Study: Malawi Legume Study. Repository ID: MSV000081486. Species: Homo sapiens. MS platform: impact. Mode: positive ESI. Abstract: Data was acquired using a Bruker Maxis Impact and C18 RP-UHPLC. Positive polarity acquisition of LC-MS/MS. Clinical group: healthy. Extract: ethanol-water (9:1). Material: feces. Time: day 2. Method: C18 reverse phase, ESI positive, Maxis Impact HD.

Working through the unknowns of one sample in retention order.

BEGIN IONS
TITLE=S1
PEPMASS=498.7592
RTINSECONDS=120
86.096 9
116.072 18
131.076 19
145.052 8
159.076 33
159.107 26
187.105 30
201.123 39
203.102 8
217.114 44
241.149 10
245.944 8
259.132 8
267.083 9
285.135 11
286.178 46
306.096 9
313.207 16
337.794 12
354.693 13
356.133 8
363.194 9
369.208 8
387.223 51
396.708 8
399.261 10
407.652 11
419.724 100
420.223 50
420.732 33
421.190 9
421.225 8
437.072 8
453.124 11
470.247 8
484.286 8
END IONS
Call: Small ions: 116.072 C5H10NO2+, 86.096 C5H12N+. Formula: undetermined. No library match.

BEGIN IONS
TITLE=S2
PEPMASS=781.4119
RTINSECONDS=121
169.095 6
169.130 2
171.114 3
181.095 4
187.106 34
188.105 4
195.941 2
199.108 11 C9H15N2O3+
201.123 2 C9H17N2O3+
209.092 2 C10H13N2O3+
229.113 5 C5H17N4O6+
252.130 3 C7H18N5O5+
258.142 2 C6H20N5O6+
270.141 3 C7H20N5O6+
310.135 2
326.171 2
339.202 2
349.180 3
355.197 15
367.109 2
367.195 16
368.192 2
369.206 2
478.233 2
535.434 2
553.300 14
554.304 8
555.306 2
595.318 3
597.139 2
622.033 3
656.293 2
688.531 2
694.338 2 C31H48N7O11+ (loss of C4H9NO)
705.972 2
781.409 100 C35H57N8O12+ precursor
END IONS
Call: Best ion formula, uncertain: C35H57N8O12+. Estimated probability 0.59.

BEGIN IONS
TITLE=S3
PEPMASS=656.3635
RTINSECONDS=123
163.066 7
171.105 16
191.103 6
195.112 7 C10H15N2O2+
199.100 9
253.128 6
288.151 12
296.156 6 C9H22N5O6+
302.928 7
310.929 6
325.163 6
343.059 6
360.090 8
367.188 9 C18H27N2O6+
376.008 7
385.211 45
386.206 10
386.242 6
435.988 6
437.978 8
486.217 11 C20H32N5O9+
486.252 12
514.103 6
521.034 6
524.961 8
551.128 6
553.241 10
562.947 8
569.801 6
602.023 8
622.020 16
629.967 8
630.200 6
653.304 6
654.258 6
656.366 100 C29H50N7O10+ precursor
END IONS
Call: C29H50N7O10+; most likely C29H49N7O10 as [M+H]+. No structure assigned. This scan alone may not settle the call. Estimated probability 0.79.
Possible structures for C29H49N7O10 [M+H]+ (probability): CC(N)C(=O)NC(C(=O)NC(C(=O)N1CCCC1C(=O)N1CCCC1C(=O)NC(C(=O)NC(C)C(=O)O)C(C)O)C(C)O)C(C)C (in silico) (0.11) | none of these (0.89)

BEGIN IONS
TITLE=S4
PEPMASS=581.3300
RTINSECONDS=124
136.083 9
141.103 13 C7H13N2O+
169.093 12
174.075 8
186.074 11 C3H12N3O6+
195.113 15 C10H15N2O2+
213.120 100 C5H17N4O5+
236.133 9
252.130 24 C7H18N5O5+
270.097 14
270.141 11 C7H20N5O6+
270.186 9 C18H24NO+
271.149 8
287.107 11 C20H15O2+
312.149 20
316.070 8
335.110 8 C13H15N6O5+
336.170 8
337.173 10 C12H25N4O7+
349.177 8 C18H25N2O5+
351.199 9 C12H27N6O6+
369.207 18
370.218 19
396.177 21 C18H26N3O7+
410.250 9 C17H36N3O8+
416.008 12
428.144 9
437.015 9
438.917 17
466.265 15 C22H36N5O6+
496.732 11
498.534 11
548.065 11
578.291 16
579.808 38
581.329 50 C27H45N6O8+ precursor
END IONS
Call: Best ion formula, uncertain: C27H45N6O8+. Estimated probability 0.52.

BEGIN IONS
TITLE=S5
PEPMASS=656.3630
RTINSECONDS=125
126.055 8 C6H8NO2+
167.115 8
168.061 4 C3H10N3O5+
171.108 14
186.057 4
191.100 6
199.106 10
204.082 9 C15H10N+
232.112 4 C17H14N+
237.123 4 C12H17N2O3+
254.143 6
288.148 12 C19H18N3+
290.874 4
330.328 4
347.662 7
359.029 4
385.154 9 C12H25N4O10+
385.207 88
386.212 18
443.151 3
449.061 4
486.252 11
508.896 4
542.170 4
564.974 5
576.314 3
590.624 4
601.582 4
622.029 4
637.258 7
638.340 5
639.525 3
640.359 3
641.027 4
647.293 4
656.362 100 C29H50N7O10+ precursor
END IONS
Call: C29H50N7O10+; most likely C29H49N7O10 as [M+H]+. No structure assigned. Class: Polypeptides. This scan alone may not settle the call. Estimated probability 0.86.
Possible structures for C29H49N7O10 [M+H]+ (probability): CC(N)C(=O)NC(C(=O)NC(C(=O)N1CCCC1C(=O)N1CCCC1C(=O)NC(C(=O)NC(C)C(=O)O)C(C)O)C(C)O)C(C)C (in silico) (0.12) | none of these (0.88)

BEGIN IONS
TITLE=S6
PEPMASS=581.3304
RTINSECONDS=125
84.047 5
110.071 7 C5H8N3+
111.068 6 C4H7N4+
140.064 5
153.101 6
169.098 31 C8H13N2O2+
169.134 15 C9H17N2O+
173.090 10
187.109 5 C8H15N2O3+
197.128 9 C10H17N2O2+
199.106 5
213.122 100
214.123 12
215.135 7
231.957 8
252.132 6
270.143 23
298.162 6 C10H24N3O7+
369.209 17
384.180 7 C17H26N3O7+
390.684 8
393.417 5
398.113 7
409.243 6
436.414 7
448.257 8 C22H34N5O5+
449.441 9
466.269 7
480.996 5
495.754 5
496.006 6
510.284 6 C25H40N3O8+ (loss of C2H5N3)
510.689 5
577.325 7
579.804 47
581.330 53 C27H45N6O8+ precursor
END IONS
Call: Best ion formula, uncertain: C27H45N6O8+. Estimated probability 0.52.

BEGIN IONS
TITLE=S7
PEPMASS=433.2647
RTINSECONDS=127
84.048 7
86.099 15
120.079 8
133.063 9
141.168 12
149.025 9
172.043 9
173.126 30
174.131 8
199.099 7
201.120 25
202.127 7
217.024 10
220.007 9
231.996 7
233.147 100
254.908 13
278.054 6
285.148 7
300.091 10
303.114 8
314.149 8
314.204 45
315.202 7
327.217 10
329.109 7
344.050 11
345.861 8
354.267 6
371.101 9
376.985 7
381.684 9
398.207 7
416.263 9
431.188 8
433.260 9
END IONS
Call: Best ion formula, uncertain: C19H37N4O7+. This scan alone may not settle the call. Some main peaks are unassigned, so the spectrum may be mixed.

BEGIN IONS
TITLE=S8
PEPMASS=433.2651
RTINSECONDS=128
84.961 6
86.098 42
120.037 7
120.064 11
128.104 8
131.085 9 C10H11+
159.069 7
171.110 8
173.058 8
173.125 35
179.989 8
181.000 7
184.157 6
189.072 7
201.122 64 C9H17N2O3+
208.982 10
215.136 13
230.233 8
233.148 100 C10H21N2O4+
234.135 11 C10H20NO5+
245.937 7
267.061 7
299.112 8
314.204 60
331.972 7
334.992 7
353.702 8
371.996 7
382.727 7
394.652 7
411.032 7
415.193 9
421.667 10
422.477 7
426.003 10
433.262 19 C19H37N4O7+ precursor
END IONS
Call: Best ion formula, uncertain: C19H37N4O7+. Estimated probability 0.54.

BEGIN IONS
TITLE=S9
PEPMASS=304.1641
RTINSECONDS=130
84.080 8 C5H10N+
86.089 6
98.060 8 C5H8NO+
104.986 10
109.101 12 C8H13+
113.059 7 C6H9O2+
117.092 9 C6H13O2+
131.069 8
132.080 45 C9H10N+
144.059 8
144.077 7 C5H10N3O2+
145.080 7
151.039 9 C8H7O3+
159.089 100
160.070 7
160.096 11 C7H14NO3+
161.093 7
170.058 14
171.032 6
178.088 7 C10H12NO2+
188.067 23
200.118 9 C12H14N3+
208.998 8
210.132 7
219.019 7
236.730 15
246.170 9
250.084 8
259.160 7
259.216 6
263.922 9
282.054 6
287.139 78 C16H19N2O3+ (loss of NH3)
288.135 48 C15H18N3O3+ (loss of CH4)
301.131 12
304.165 55 C16H22N3O3+ precursor
END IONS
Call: C16H22N3O3+; most likely C16H21N3O3 as [M+H]+. No structure assigned. Class: Carboxylic acids and derivatives. Estimated probability 0.76.
Possible structures for C16H21N3O3 [M+H]+ (probability): tryptophylvaline, CC(C)C(NC(=O)C(N)Cc1c[nH]c2ccccc12)C(=O)O (0.11) | COC(=O)C(C)(C)NC(=O)C(N)Cc1c[nH]c2ccccc12 (in silico) (0.06) | CCCC(NC(=O)C(N)Cc1c[nH]c2ccccc12)C(=O)O (in silico) (0.03) | none of these (0.80)

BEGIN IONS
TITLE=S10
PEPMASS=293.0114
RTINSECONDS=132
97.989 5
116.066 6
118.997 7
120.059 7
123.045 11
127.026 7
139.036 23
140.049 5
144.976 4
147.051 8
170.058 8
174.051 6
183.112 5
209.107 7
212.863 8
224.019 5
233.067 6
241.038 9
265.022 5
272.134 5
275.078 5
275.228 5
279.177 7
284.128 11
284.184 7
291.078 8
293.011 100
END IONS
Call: Best ion formula, uncertain: C9H10N4NaO2S2+. This scan alone may not settle the call.

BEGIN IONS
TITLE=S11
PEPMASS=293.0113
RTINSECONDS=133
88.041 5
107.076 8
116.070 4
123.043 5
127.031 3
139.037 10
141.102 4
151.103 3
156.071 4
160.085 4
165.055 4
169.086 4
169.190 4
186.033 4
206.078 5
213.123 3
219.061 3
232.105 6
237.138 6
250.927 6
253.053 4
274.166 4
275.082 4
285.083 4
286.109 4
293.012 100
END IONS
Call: Best ion formula, uncertain: C9H10N4NaO2S2+. This scan alone may not settle the call.

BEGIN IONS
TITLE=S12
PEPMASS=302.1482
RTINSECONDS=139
86.100 21
95.048 7
114.056 7 C5H8NO2+
115.054 7 C9H7+
116.068 11
118.064 5 C8H8N+
132.082 28 C9H10N+
133.075 4 C8H9N2+
142.063 10
142.124 28 C8H16NO+
143.085 5 C11H11+
143.126 8
144.080 11 C10H10N+
153.015 6
159.091 100 C10H11N2+
160.093 8
161.072 4 C9H9N2O+
170.057 19 C6H8N3O3+
187.095 5
201.133 4
213.121 5
218.071 4 C14H8N3+ (loss of C2H12O3)
219.145 4
223.076 5 C15H11O2+ (loss of CH9N3O)
243.109 5
246.154 5
254.898 6
257.131 11
258.115 8
284.175 5
285.121 83
286.125 22
287.904 6
288.129 6
297.933 5
302.146 50
END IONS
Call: [M+H]+ of C16H19N3O3; a weak lead is trp-pro, NC(Cc1c[nH]c2ccccc12)C(=O)N1CCCC1C(=O)O or something close to it. This scan alone may not settle the call. Estimated probability 0.50.
Possible structures for C16H19N3O3 [M+H]+ (probability): trp-pro, NC(Cc1c[nH]c2ccccc12)C(=O)N1CCCC1C(=O)O (0.35) | COC(=O)C1(NC(=O)C(N)Cc2c[nH]c3ccccc23)CC1 (0.04) | NC(Cc1cc2ccccc2[nH]1)C(=O)N1CCCC1C(=O)O (0.03) | none of these (0.58)

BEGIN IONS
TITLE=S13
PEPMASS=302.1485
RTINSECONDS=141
87.058 3
114.058 5
115.060 8
116.068 14
130.064 15
131.069 3
132.041 4
132.079 22
133.060 3
142.061 5 C5H8N3O2+
142.122 9 C8H16NO+
144.082 9 C10H10N+
158.098 5
159.027 2
159.091 100 C10H11N2+
160.091 15
170.058 8
171.072 9
172.084 5
178.050 3
180.977 3
209.135 3
223.086 4 C14H11N2O+ (loss of C2H9NO2)
230.059 4
252.102 4
257.128 11 C15H17N2O2+ (loss of CH3NO)
276.032 3
283.206 3
284.076 3
285.072 3
285.121 77
286.122 17
287.136 4
288.126 4
289.064 3
302.148 42 C16H20N3O3+ precursor
END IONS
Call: Likely trp-pro, NC(Cc1c[nH]c2ccccc12)C(=O)N1CCCC1C(=O)O or a close isomer (C16H19N3O3, [M+H]+). Class: Carboxylic acids and derivatives. Estimated probability 0.88.
Possible structures for C16H19N3O3 [M+H]+ (probability): trp-pro, NC(Cc1c[nH]c2ccccc12)C(=O)N1CCCC1C(=O)O (0.88) | none of these (0.12)

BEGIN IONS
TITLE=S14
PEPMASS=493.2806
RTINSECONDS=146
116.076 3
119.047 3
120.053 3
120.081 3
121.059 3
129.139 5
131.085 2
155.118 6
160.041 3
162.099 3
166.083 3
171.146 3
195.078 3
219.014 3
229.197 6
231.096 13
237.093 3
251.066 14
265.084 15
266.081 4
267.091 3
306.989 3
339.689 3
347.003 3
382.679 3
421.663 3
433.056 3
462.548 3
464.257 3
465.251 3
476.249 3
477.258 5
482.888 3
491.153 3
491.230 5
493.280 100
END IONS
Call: The ion is C28H37N4O4+. This scan alone may not settle the call.

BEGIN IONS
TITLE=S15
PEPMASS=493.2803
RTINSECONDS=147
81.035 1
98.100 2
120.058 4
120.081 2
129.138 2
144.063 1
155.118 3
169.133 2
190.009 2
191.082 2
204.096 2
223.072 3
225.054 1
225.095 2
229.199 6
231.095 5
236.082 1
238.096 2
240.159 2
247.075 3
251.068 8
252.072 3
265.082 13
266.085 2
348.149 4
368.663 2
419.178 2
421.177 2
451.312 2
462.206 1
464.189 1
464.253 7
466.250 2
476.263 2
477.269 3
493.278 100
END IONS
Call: The ion is C28H37N4O4+. This scan alone may not settle the call.
